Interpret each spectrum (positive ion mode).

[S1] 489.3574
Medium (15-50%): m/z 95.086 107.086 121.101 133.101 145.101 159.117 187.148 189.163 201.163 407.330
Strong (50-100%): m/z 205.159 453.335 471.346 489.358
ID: Peaks explained: 205.159 C14H21O+, 189.163 C14H21+, 107.086 C8H11+, 95.086 C7H11+. Ion C30H49O5+, likely [M+H]+ of C30H48O5; structure open. Class: Prenol lipids. Observed at 472 s.
Ranked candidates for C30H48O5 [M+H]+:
Asiatic Acid, CC1CCC2(C(=O)O)CCC3(C)C(=CCC4C5(C)CC(O)C(O)C(C)(CO)C5CCC43C)C2C1C 30%
bayogenin, CC1(C)CCC2(C(=O)O)CCC3(C)C(=CCC4C5(C)CC(O)C(O)C(C)(CO)C5CCC43C)C2C1 15%
euscaphic acid, CC1CCC2(C(=O)O)CCC3(C)C(=CCC4C5(C)CC(O)C(O)C(C)(C)C5CCC43C)C2C1(C)O 7%
arjunic acid, CC1(C)CCC2(C(=O)O)CCC3(C)C(=CCC4C5(C)CC(O)C(O)C(C)(C)C5CCC43C)C2C1O 4%
something else 44%

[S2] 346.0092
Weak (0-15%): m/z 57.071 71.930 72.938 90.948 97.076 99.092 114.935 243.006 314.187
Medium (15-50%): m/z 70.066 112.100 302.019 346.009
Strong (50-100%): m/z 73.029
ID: Probably not a sample metabolite as such: iron adduct ion, FeC10H14N2O8+. Observed at 473 s.

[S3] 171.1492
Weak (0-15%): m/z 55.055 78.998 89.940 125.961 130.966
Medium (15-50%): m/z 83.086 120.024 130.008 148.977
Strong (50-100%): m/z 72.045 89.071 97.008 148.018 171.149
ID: Assigned ions: 89.071 C3H9N2O+, 83.086 C6H11+, 72.045 C3H6NO+. Ion C9H19N2O+, likely [M+H]+ of C9H18N2O; structure open. Much of the strong signal is not assigned to this ion. Observed at 474 s.

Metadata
Sample origin: Homo sapiens
Study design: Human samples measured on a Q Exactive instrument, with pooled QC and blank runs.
This injection: method: Q Exactive
Dataset: data grenoble-08-06-2020-blabla
